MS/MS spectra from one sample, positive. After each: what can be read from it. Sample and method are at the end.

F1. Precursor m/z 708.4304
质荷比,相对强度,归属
197.1286,31,C10H17N2O2+
213.1235,87,C10H17N2O3+
296.1972,28,C15H26N3O3+
298.1764,38,C14H24N3O4+
369.2500,16,
395.2662,18,C20H35N4O4+
397.2450,100,
468.3187,23,
478.3026,35,
496.3133,50,C24H42N5O6+
Assignment: [M+H]+ of C34H57N7O9; probably CC(C)C(NC(=O)C(NC(=O)C1CCCN1C(=O)C(N)C(C)O)C(C)C)C(=O)NC(C(=O)N1CCCC1C(=O)N1CCCC1C(=O)O)C(C)C or a near isomer. Class: Polypeptides. (p = 0.80). Retention time: 2.8 min.
Chance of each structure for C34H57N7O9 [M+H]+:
  CC(C)C(NC(=O)C(NC(=O)C1CCCN1C(=O)C(N)C(C)O)C(C)C)C(=O)NC(C(=O)N1CCCC1C(=O)N1CCCC1C(=O)O)C(C)C 80%
  other 20%

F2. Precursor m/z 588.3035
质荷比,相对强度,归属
120.0809,21,C8H10N+
166.0865,63,C9H12NO2+
169.1338,67,C9H17N2O+
183.1494,10,C10H19N2O+
197.1286,83,C10H17N2O2+
209.0923,17,C10H13N2O3+
211.1445,15,C11H19N2O2+
263.1394,100,C14H19N2O3+
264.1432,9,
326.1714,66,C15H24N3O5+
Assignment: [M+H]+ of C29H41N5O8; probably CC(C)C(NC(=O)C1CCCN1)C(=O)NC(CCC(=O)O)C(=O)N1CCCC1C(=O)NC(Cc1ccccc1)C(=O)O or a near isomer. (p = 0.79). Retention time: 2.9 min.
Chance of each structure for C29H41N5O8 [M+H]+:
  CC(C)C(NC(=O)C1CCCN1)C(=O)NC(CCC(=O)O)C(=O)N1CCCC1C(=O)NC(Cc1ccccc1)C(=O)O 79%
  other 21%

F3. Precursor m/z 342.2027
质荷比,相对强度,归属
118.0863,15,C5H12NO2+
132.1020,100,C6H14NO2+
133.1053,4,
183.1130,76,C9H15N2O2+ (loss of C7H13NO3)
183.1494,56,C10H19N2O+ (loss of C6H9NO4)
197.1286,15,C10H17N2O2+ (loss of C6H11NO3)
211.1079,8,C10H15N2O3+ (loss of C6H13NO2)
211.1442,21,C11H19N2O2+ (loss of C5H9NO3)
229.1549,10,C11H21N2O3+ (loss of C5H7NO2)
245.1861,5,C12H25N2O3+ (loss of C4H3NO2)
Assignment: Ion C16H28N3O5+, likely [M+H]+ of C16H27N3O5; structure open. (p = 0.80). Retention time: 2.9 min.

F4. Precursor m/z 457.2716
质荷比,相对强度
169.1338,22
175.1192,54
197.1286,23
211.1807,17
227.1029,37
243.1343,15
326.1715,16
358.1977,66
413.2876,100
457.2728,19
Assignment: Fragments with one fitting formula: 169.1338 C9H17N2O+. Retention time: 2.6 min.

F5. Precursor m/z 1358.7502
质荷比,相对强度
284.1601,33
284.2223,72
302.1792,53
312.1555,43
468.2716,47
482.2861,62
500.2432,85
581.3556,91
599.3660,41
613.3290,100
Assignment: No annotation. Retention time: 7.3 min.

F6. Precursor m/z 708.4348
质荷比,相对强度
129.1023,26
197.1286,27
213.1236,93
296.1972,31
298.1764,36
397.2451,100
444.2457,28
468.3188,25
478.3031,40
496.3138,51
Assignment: Fragments with one fitting formula: 129.1023 C6H13N2O+. Retention time: 2.8 min.

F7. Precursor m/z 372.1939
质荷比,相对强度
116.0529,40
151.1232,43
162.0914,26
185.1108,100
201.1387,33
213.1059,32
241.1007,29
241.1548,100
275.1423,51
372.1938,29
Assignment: Fragments with one fitting formula: 151.1232 C9H15N2+. Retention time: 2.7 min.

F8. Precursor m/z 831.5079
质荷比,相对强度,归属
189.0871,10,C7H13N2O4+
256.2273,39,C15H30NO2+
284.2223,100,C16H30NO3+
312.1556,11,C14H22N3O5+
399.2495,34,
456.2708,12,
482.2866,83,C24H40N3O7+
483.2901,14,
500.2971,24,C24H42N3O8+
595.3708,30,
Assignment: Tentative composition C39H71N6O13+. (p = 0.67). Retention time: 6.6 min.

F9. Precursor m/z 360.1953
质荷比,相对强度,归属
104.0529,16,C4H10NS+
201.1058,10,C9H17N2OS+ (loss of C7H13NO3)
201.1235,14,C9H17N2O3+ (loss of C7H13NOS)
229.1010,5,C10H17N2O2S+ (loss of C6H13NO2)
229.1550,100,C11H21N2O3+ (loss of C5H9NOS)
230.1585,8,
263.1394,5,C14H19N2O3+ (loss of C2H11NOS)
269.1286,5,
315.1344,7,
360.1950,11,C16H30N3O4S+ (precursor)
Assignment: [M+H]+ of C16H29N3O4S; a weak lead is Met-Pro-Ile, CCC(C)C(NC(=O)C1CCCN1C(=O)C(N)CCSC)C(=O)O or something close to it. (p = 0.51). Retention time: 3.0 min.

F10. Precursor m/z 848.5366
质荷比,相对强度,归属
256.2274,28,C15H30NO2+
284.2224,81,C16H30NO3+
312.1559,11,
399.2495,27,
456.2717,13,
482.2867,100,C24H40N3O7+
483.2903,16,
500.2979,40,C24H42N3O8+
595.3708,72,
596.3743,13,
Assignment: Tentative composition C39H74N7O13+. (p = 0.64). Retention time: 6.6 min.

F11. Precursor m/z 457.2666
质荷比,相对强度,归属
169.1337,22,C9H17N2O+
175.1191,51,C6H15N4O2+
197.1286,30,C10H17N2O2+
211.1807,18,C12H23N2O+
227.1029,38,C10H15N2O4+
229.1549,15,C11H21N2O3+
243.1342,18,C11H19N2O4+
358.1976,69,C16H28N3O6+ (loss of C5H9NO)
413.2875,100,
457.2734,21,
Assignment: Ion C21H37N4O7+, likely [M+H]+ of C21H36N4O7; structure open. (p = 0.79). Retention time: 2.6 min.

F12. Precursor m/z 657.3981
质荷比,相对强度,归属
126.0551,3,
169.1338,3,
171.1492,3,
195.1130,4,
197.1286,4,C10H17N2O2+
199.1442,8,C10H19N2O2+
263.1393,28,C14H19N2O3+
360.1921,100,C19H26N3O4+
361.1955,14,
459.2607,4,
Assignment: [M+H]+ of C34H52N6O7; probably CC(C)C(N)C(=O)NC(C(=O)NC(C(=O)N1CCCC1C(=O)N1CCCC1C(=O)NC(Cc1ccccc1)C(=O)O)C(C)C)C(C)C or a near isomer. Class: Polypeptides. (p = 0.72). Retention time: 3.6 min.
Chance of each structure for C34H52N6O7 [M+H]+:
  CC(C)C(N)C(=O)NC(C(=O)NC(C(=O)N1CCCC1C(=O)N1CCCC1C(=O)NC(Cc1ccccc1)C(=O)O)C(C)C)C(C)C 72%
  other 28%

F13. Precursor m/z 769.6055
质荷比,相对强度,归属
115.0868,62,C5H11N2O+
116.0709,11,C5H10NO2+
133.0973,20,C5H13N2O2+
157.0976,9,C7H13N2O2+
202.1189,39,C8H16N3O3+
220.1296,19,C8H18N3O4+
308.2588,32,C19H34NO2+
509.3695,10,C27H49N4O5+
527.3810,27,C27H51N4O6+
769.6058,100,C42H81N4O8+ (precursor)
Assignment: [M+H]+ of C42H80N4O8; a weak lead is CC(C)CCCCCCCCCCCC(=O)OC(CCCCCCCCCCCC(C)C)CC(=O)NCC(=O)NC(CO)C(=O)NC(CCCN)C(=O)O or something close to it. (p = 0.51). Retention time: 7.5 min.
Chance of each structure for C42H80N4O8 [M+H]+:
  CC(C)CCCCCCCCCCCC(=O)OC(CCCCCCCCCCCC(C)C)CC(=O)NCC(=O)NC(CO)C(=O)NC(CCCN)C(=O)O 30%
  other 70%

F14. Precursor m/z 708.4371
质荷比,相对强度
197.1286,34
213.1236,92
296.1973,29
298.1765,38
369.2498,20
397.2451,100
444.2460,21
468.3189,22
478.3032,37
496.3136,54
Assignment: Unassigned. Retention time: 2.8 min.

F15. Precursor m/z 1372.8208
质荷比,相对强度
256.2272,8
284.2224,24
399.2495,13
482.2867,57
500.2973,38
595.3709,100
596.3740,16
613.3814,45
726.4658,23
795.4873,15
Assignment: Tentative composition C64H114N11O21+. Some main peaks are unassigned, so the spectrum may be mixed. Retention time: 7.3 min.

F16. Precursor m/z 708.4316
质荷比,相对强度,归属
197.1286,30,C10H17N2O2+
213.1235,81,C10H17N2O3+
296.1971,25,C15H26N3O3+
298.1763,30,C14H24N3O4+
369.2502,17,C18H33N4O4+
395.2660,16,C20H35N4O4+
397.2449,100,
468.3187,25,
478.3027,40,
496.3136,46,C24H42N5O6+
Assignment: [M+H]+ of C34H57N7O9; probably CC(C)C(NC(=O)C(NC(=O)C1CCCN1C(=O)C(N)C(C)O)C(C)C)C(=O)NC(C(=O)N1CCCC1C(=O)N1CCCC1C(=O)O)C(C)C or a near isomer. Class: Polypeptides. (p = 0.80). Retention time: 2.9 min.
Chance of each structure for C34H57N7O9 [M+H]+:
  CC(C)C(NC(=O)C(NC(=O)C1CCCN1C(=O)C(N)C(C)O)C(C)C)C(=O)NC(C(=O)N1CCCC1C(=O)N1CCCC1C(=O)O)C(C)C 80%
  other 20%

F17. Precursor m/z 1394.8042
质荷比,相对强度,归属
287.7737,3,
347.2354,3,C23H32NaO+
503.4163,3,
731.3110,3,
928.4739,3,
996.5672,20,
1233.7651,4,
1261.7677,5,
1376.7985,7,
1394.8011,100,C64H113N11NaO21+ (precursor)
Assignment: Ion C64H113N11NaO21+, likely [M+Na]+ of C64H113N11O21; structure open. This ion alone may not settle the call. (p = 0.70). Retention time: 7.2 min.

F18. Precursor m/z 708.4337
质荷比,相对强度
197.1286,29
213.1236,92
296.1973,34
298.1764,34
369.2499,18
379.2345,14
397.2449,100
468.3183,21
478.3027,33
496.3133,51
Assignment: Not annotated. Retention time: 2.9 min.

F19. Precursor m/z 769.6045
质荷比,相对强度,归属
115.0868,56,C5H11N2O+
116.0709,12,C5H10NO2+
133.0971,15,C5H13N2O2+
202.1189,50,C8H16N3O3+
220.1297,21,C8H18N3O4+
308.2589,29,C19H34NO2+
491.3594,12,C26H51O8+
509.3715,12,
527.3810,23,C27H51N4O6+
769.6061,100,C42H81N4O8+ (precursor)
Assignment: [M+H]+ of C42H80N4O8; a weak lead is CC(C)CCCCCCCCCCCC(=O)OC(CCCCCCCCCCCC(C)C)CC(=O)NCC(=O)NC(CO)C(=O)NC(CCCN)C(=O)O or something close to it. (p = 0.51). Retention time: 7.4 min.
Chance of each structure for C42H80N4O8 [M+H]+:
  CC(C)CCCCCCCCCCCC(=O)OC(CCCCCCCCCCCC(C)C)CC(=O)NCC(=O)NC(CO)C(=O)NC(CCCN)C(=O)O 30%
  other 70%

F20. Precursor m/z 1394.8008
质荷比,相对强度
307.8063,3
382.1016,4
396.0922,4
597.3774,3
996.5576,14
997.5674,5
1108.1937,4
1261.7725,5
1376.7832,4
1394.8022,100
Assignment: Ion C64H113N11NaO21+, likely [M+Na]+ of C64H113N11O21; structure open. This ion alone may not settle the call. (p = 0.73). Retention time: 7.2 min.

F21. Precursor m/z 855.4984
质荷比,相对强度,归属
197.1286,12,C10H17N2O2+
263.1393,27,C14H19N2O3+
296.1971,10,C15H26N3O3+
298.1765,13,C14H24N3O4+
360.1922,100,
361.1956,12,
397.2450,34,
468.3189,8,
478.3029,12,
496.3134,15,
Assignment: [M+H]+ of C43H66N8O10; a weak lead is CC(C)C(NC(=O)C(NC(=O)C1CCCN1C(=O)C(N)C(C)O)C(C)C)C(=O)NC(C(=O)N1CCCC1C(=O)N1CCCC1C(=O)NC(Cc1ccccc1)C(=O)O)C(C)C or something close to it. Class: Polypeptides. (p = 0.63). Retention time: 3.8 min.
Chance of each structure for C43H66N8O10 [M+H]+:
  CC(C)C(NC(=O)C(NC(=O)C1CCCN1C(=O)C(N)C(C)O)C(C)C)C(=O)NC(C(=O)N1CCCC1C(=O)N1CCCC1C(=O)NC(Cc1ccccc1)C(=O)O)C(C)C 63%
  other 37%

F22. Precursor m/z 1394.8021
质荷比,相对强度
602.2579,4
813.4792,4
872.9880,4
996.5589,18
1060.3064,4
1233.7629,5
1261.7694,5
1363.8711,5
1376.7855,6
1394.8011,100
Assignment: Tentative composition C64H113N11NaO21+. This ion alone may not settle the call. Retention time: 7.2 min.

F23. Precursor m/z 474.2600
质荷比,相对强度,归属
120.9663,4,
195.0032,2,
311.2584,10,C19H35O3+ (loss of C2H7NNaO4P)
413.2069,24,C19H35NaO6P+ (loss of C2H7NO)
414.2099,3,
431.2176,100,C19H37NaO7P+ (loss of C2H5N)
432.2210,16,
474.2601,7,C21H42NNaO7P+ (precursor)
Assignment: A weak lead: LPE 16:1, C21H42NO7P, [M+Na]+. (p = 0.52). Retention time: 6.9 min.

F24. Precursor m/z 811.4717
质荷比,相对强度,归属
197.1287,5,C10H17N2O2+
254.1504,8,C12H20N3O3+
263.1393,23,C14H19N2O3+
325.2238,15,C16H29N4O3+
353.2186,19,
360.1921,100,
361.1956,11,
407.2654,7,
424.2924,12,
452.2870,10,
Assignment: Tentative composition C41H63N8O9+. (p = 0.76). Retention time: 3.8 min.

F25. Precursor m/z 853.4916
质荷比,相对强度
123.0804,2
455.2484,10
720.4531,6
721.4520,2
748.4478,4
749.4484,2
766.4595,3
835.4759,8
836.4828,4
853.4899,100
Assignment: Precursor loses C5H8O4 to 721.4520. Fragments with one fitting formula: 123.0804 C8H11O+. Retention time: 6.7 min.

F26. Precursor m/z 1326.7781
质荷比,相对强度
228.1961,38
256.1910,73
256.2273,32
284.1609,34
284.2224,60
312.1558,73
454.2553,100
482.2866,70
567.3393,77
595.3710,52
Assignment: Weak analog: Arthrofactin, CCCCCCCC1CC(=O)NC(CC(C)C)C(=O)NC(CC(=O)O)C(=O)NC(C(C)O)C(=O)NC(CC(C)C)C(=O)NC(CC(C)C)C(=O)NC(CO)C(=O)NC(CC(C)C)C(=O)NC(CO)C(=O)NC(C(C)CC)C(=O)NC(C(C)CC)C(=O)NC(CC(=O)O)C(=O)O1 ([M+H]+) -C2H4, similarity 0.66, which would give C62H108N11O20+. Retention time: 7.6 min.

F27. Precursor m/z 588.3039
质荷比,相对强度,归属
120.0809,15,C8H10N+
166.0864,63,C9H12NO2+
169.1337,65,C9H17N2O+
181.0973,8,C9H13N2O2+
197.1286,77,C10H17N2O2+
209.0923,17,C10H13N2O3+
263.1393,100,C14H19N2O3+
264.1427,9,
326.1714,63,C15H24N3O5+
374.1715,8,C19H24N3O5+
Assignment: [M+H]+ of C29H41N5O8; probably CC(C)C(NC(=O)C1CCCN1)C(=O)NC(CCC(=O)O)C(=O)N1CCCC1C(=O)NC(Cc1ccccc1)C(=O)O or a near isomer. Class: Polypeptides. (p = 0.80). Retention time: 2.8 min.
Chance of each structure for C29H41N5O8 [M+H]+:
  CC(C)C(NC(=O)C1CCCN1)C(=O)NC(CCC(=O)O)C(=O)N1CCCC1C(=O)NC(Cc1ccccc1)C(=O)O 80%
  other 20%

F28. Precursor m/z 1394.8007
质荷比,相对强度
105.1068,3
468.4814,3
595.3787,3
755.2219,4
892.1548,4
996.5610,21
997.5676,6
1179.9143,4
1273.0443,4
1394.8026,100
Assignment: Tentative composition C64H113N11NaO21+. This ion alone may not settle the call. Retention time: 7.4 min.

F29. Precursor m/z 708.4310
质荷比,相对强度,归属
197.1286,33,C10H17N2O2+
213.1236,96,C10H17N2O3+
296.1974,36,C15H26N3O3+
298.1766,39,
369.2502,18,C18H33N4O4+
379.2345,17,
397.2451,100,
468.3191,28,C23H42N5O5+
478.3032,31,
496.3136,55,C24H42N5O6+
Assignment: [M+H]+ of C34H57N7O9; probably CC(C)C(NC(=O)C(NC(=O)C1CCCN1C(=O)C(N)C(C)O)C(C)C)C(=O)NC(C(=O)N1CCCC1C(=O)N1CCCC1C(=O)O)C(C)C or a near isomer. Class: Polypeptides. (p = 0.80). Retention time: 3.0 min.
Chance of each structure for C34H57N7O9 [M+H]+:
  CC(C)C(NC(=O)C(NC(=O)C1CCCN1C(=O)C(N)C(C)O)C(C)C)C(=O)NC(C(=O)N1CCCC1C(=O)N1CCCC1C(=O)O)C(C)C 80%
  other 20%

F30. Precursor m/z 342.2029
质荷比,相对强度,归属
118.0863,100,C5H12NO2+
129.0658,15,C5H9N2O2+
183.1492,80,C10H19N2O+ (loss of C6H9NO4)
184.1526,5,
197.1284,97,C10H17N2O2+ (loss of C6H11NO3)
198.1319,7,
211.1441,31,C11H19N2O2+ (loss of C5H9NO3)
225.1235,6,C11H17N2O3+ (loss of C5H11NO2)
229.1548,28,C11H21N2O3+ (loss of C5H7NO2)
245.1861,7,C12H25N2O3+ (loss of C4H3NO2)
Assignment: Tentative composition C16H28N3O5+. (p = 0.85). Retention time: 2.7 min.

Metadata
Organism: Pseudomonas sp. GM30
Mass spectrometer: Q Exactive
This injection: strain: Pseudomonas sp. GM30; medium: R2A; extract: methanol-water (1:1); method: C18 reverse phase, positive mode, Q Exactive; material: culture supernatant
Study: Populus trees 153 microbial isolates
Keywords: Populus tree, Plant-microbiome
